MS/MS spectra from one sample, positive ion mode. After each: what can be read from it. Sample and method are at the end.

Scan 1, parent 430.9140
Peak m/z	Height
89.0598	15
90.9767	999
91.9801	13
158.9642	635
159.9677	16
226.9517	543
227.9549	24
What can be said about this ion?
Likely inorganic or metal-containing ion. (p = 0.80). Retention time: 578 s.

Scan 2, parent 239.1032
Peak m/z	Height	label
60.0449	534
69.0703	978	C5H9+
83.0857	606	C6H11+
146.0604	604
147.0683	999	C7H7N4+ (C3H5N2Na lost)
198.0779	668	C10H8N5+ (H4NNa lost)
198.2223	740
199.0860	604
200.0937	624	C10H10N5+ (H2NNa lost)
239.1041	769	precursor
Best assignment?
Tentative composition C10H12N6Na+. This ion alone may not settle the call. (p = 0.61). Retention time: 574 s.

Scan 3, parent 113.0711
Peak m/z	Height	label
58.0656	123	C3H8N+ (C2HNO lost)
69.0451	444	C3H5N2+ (C2H4O lost)
70.0654	46	C4H8N+ (HNCO lost)
71.0607	28	C3H7N2+ (C2H2O lost)
72.0811	49
83.0605	47	C4H7N2+ (CH2O lost)
95.0604	21	C5H7N2+ (H2O lost)
96.0809	30
97.0762	24
113.0711	999	precursor
What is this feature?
Ion C5H9N2O+, likely [M+H]+ of C5H8N2O; structure open. (p = 0.85). Retention time: 577 s.
Candidates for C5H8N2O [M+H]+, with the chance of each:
  0.15 OCCn1ccnc1
  0.85 other

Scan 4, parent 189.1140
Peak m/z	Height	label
66.0342	96	C4H4N+
67.0295	828	C3H3N2+
80.0497	95	C5H6N+
107.0605	576	C6H7N2+ (C4H6N2 lost)
108.0557	86	C5H6N3+ (C5H7N lost)
148.0873	613	C8H10N3+ (C2H3N lost)
148.9963	139
149.0825	999	C7H9N4+ (C3H4 lost)
167.0068	222
189.1140	218	precursor
Which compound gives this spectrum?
Tentative composition C10H13N4+. (p = 0.69). Retention time: 576 s.

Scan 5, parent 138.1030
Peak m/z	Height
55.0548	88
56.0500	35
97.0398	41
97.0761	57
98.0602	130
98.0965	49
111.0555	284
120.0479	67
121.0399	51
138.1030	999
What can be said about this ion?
The ion is C7H12N3+. This scan alone may not settle the call. Retention time: 578 s.

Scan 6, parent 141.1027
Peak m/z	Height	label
58.0656	171	C3H8N+ (C4H5NO lost)
59.0609	108	C2H7N2+ (C5H6O lost)
60.0449	197	C2H6NO+ (C5H7N lost)
82.0653	331	C5H8N+ (C2H5NO lost)
83.0857	249	C6H11+ (CH2N2O lost)
98.0966	103	C6H12N+ (HNCO lost)
99.0918	999	C5H11N2+ (C2H2O lost)
100.0758	93	C5H10NO+ (C2H3N lost)
100.1122	468
141.1027	287	precursor
Best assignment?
Ion C7H13N2O+, likely [M+H]+ of C7H12N2O; structure open. (p = 0.83). Retention time: 579 s.

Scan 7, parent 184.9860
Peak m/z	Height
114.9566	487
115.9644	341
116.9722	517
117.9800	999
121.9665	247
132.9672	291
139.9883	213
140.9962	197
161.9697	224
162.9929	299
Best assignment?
Likely inorganic or metal-containing ion. (p = 0.80). Retention time: 575 s.

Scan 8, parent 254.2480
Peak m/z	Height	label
55.0548	92	C4H7+
57.0704	67	C4H9+
60.0449	257	C2H6NO+
69.0703	338	C5H9+
83.0857	242	C6H11+
97.1014	156	C7H13+
111.1171	98	C8H15+
212.2378	356	C14H30N+ (C2H2O lost)
213.2414	59
254.2481	999	precursor
What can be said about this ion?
Ion C16H32NO+, likely [M+H]+ of C16H31NO; structure open. (p = 0.81). Retention time: 580 s.

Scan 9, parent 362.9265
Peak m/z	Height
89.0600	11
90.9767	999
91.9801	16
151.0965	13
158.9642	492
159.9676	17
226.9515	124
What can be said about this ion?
Reads as salt cluster ion (C5H5O10Na6+). (p = 0.94). Retention time: 576 s.

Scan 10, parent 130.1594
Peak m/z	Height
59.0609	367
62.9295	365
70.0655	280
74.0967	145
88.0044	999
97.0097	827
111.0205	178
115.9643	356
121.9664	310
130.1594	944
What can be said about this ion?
The ion is C8H20N+. Some main peaks are unassigned, so the spectrum may be mixed. Retention time: 579 s.

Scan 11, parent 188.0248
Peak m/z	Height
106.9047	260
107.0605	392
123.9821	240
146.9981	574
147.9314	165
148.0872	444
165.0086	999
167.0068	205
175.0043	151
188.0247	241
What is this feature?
Reads as iron adduct ion (FeC5H12N2O2+). (p = 0.65). Retention time: 577 s.

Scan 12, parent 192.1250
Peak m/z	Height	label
58.0656	474	C3H8N+
110.0715	522	C5H8N3+ (C4H6N2 lost)
133.0651	999
135.1172	541
149.0825	883	C7H9N4+ (C2H5N lost)
150.0857	372
150.1028	504	C8H12N3+ (CH2N2 lost)
151.0981	757	C7H11N4+ (C2H3N lost)
175.0983	426	C9H11N4+ (NH3 lost)
192.1250	941	precursor
Annotation?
Tentative composition C9H14N5+. (p = 0.88). Retention time: 576 s.

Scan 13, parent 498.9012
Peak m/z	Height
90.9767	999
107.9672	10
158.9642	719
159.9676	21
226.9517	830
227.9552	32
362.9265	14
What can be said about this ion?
Reads as salt cluster ion (C7H3O10F6Na6+). (p = 0.96). Retention time: 578 s.

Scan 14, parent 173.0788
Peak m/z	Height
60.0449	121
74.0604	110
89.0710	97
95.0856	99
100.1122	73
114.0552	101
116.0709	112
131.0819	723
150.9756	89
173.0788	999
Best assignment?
Tentative composition C6H14NaO4+. This spectrum alone may not be enough to confirm it. Retention time: 579 s.

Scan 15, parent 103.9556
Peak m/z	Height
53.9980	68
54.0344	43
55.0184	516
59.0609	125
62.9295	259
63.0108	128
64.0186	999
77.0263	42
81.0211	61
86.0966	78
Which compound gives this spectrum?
Formula: undetermined. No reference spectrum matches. Retention time: 576 s.

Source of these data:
Mass spectrometer: Q Exactive
Sample metadata: run type: blank
Study: Nicotine Feeding Response Metabolomics
Tags: nicotine, untargetted metabolomics
